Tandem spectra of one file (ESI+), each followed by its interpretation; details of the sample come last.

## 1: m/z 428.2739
58.0653:4[C3H8N+] 70.0650:42[C4H8N+] 86.0962:4[C5H12N+] 104.0703:8[C4H10NO2+] 184.1328:66[C10H18NO2+] 185.1362:4 212.1275:100[C11H18NO3+] 213.1308:8 282.1691:20[C15H24NO4+ (C6H14N2O2 lost)] 283.1725:6 297.2166:5[C16H29N2O3+ (C5H9NO3 lost)] 325.2112:7[C17H29N2O4+ (C4H9NO2 lost)] 367.1692:24 385.2320:6[C19H33N2O6+ (C2H5N lost)] 409.2308:5
ID: Tentative composition C21H38N3O6+. (p = 0.83). RT 4.2 min.

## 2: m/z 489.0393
286.0615:29[C19H10O3+•] 287.0665:6 314.0563:9 315.0635:7[C20H11O4+ (C3H7ClO4S lost)] 321.0302:100[C19H10ClO3+ (C4H8O5S lost)] 322.0349:17 349.0250:54[C20H10ClO4+ (C3H8O4S lost)] 350.0321:41[C20H11ClO4+•] 351.0369:5 367.0353:12[C20H12ClO5+ (C3H6O3S lost)]
ID: Tentative composition C23H18ClO8S+. (p = 0.81). RT 4.2 min.

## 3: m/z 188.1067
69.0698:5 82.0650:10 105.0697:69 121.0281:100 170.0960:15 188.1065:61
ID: Composition C12H14NO+; not identified further. RT 4.2 min.

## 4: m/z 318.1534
58.0653:13 91.0540:14[C7H7+] 93.0696:16[C7H9+] 95.0488:6[C6H7O+] 119.0488:16[C8H7O+ (C6H17NO6 lost)] 121.0645:94[C8H9O+ (C6H15NO6 lost)] 123.0437:6[C7H7O2+ (C7H17NO5 lost)] 135.0800:17[C9H11O+ (C5H13NO6 lost)] 145.0644:8[C10H9O+ (C4H15NO6 lost)] 163.0743:99[C10H11O2+ (C4H13NO5 lost)] 177.0876:6 181.0853:88[C10H13O3+ (C4H11NO4 lost)] 225.1087:12 254.0690:12 259.0594:89 272.0797:100 273.0831:8 287.0397:11 290.0903:29 295.0956:18 296.0435:9 315.0160:7
ID: Tentative composition C14H24NO7+. (p = 0.57). RT 4.5 min.

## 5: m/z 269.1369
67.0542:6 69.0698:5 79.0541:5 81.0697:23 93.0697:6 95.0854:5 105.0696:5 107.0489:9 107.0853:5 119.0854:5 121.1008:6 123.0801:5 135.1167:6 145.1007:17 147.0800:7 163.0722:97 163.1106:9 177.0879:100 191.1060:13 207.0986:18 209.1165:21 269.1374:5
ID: Composition C14H21O5+; not identified further. A better scan would help confirm this. Much of the strong signal is not assigned to this ion. RT 4.5 min.

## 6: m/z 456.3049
70.0650:72[C4H8N+] 71.0683:13 86.0962:29[C5H12N+] 100.1118:100[C6H14N+] 101.1152:60 102.1185:13 132.1016:20[C6H14NO2+] 168.1016:4[C9H14NO2+] 184.1328:80[C10H18NO2+] 185.1362:28 186.1386:18 187.1410:9 212.1276:100[C11H18NO3+] 213.1310:32 214.1331:28 215.1356:15 325.2112:6[C17H29N2O4+ (C6H13NO2 lost)] 438.2955:9[C23H40N3O5+ (H2O lost)]
ID: Likely formula C23H41N3O6 ([M+H]+, ion C23H42N3O6+). (p = 0.81). RT 4.6 min.

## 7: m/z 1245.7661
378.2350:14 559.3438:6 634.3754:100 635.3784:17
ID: Tentative composition C60H106N10NaO16+. Another ion of the same compound would help confirm this. Much of the strong signal is not assigned to this ion. RT 4.6 min.

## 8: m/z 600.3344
70.0650:2[C4H8N+] 100.1118:27[C6H14N+] 177.0879:2[C9H14NaO2+] 184.1329:5[C10H18NO2+] 207.0984:3[C10H16NaO3+] 212.1274:14[C11H18NO3+] 275.1333:1 294.1416:4[C12H21N3NaO4+] 301.1885:2[C16H26N2NaO2+] 303.1554:1[C16H24NaO4+] 316.1778:1[C19H23N3Na+] 316.6782:2 317.6573:3 318.1594:2[C20H20N3O+] 325.2101:1 452.3105:23[C24H42N3O5+ (C5H5N2NaO2 lost)] 453.3141:3 572.3392:5[C28H47N5NaO6+ (CO lost)] 600.3351:100[C29H47N5NaO7+ (precursor)]
ID: Tentatively destruxin A, C=CCC1OC(=O)CCNC(=O)C(C)N(C)C(=O)C(C(C)C)N(C)C(=O)C(C(C)CC)NC(=O)C2CCCN2C1=O or a related isomer (C29H47N5O7, [M+Na]+). (p = 0.50). RT 5.0 min.

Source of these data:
Sample origin: Alternaria
Instrument: Q Exactive
Time: 3 weeks
Material: fungal culture extract
Extract: ethyl acetate
Method: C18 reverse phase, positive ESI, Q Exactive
Dataset: Chemical and Genetic Fungal Diversity
Accession: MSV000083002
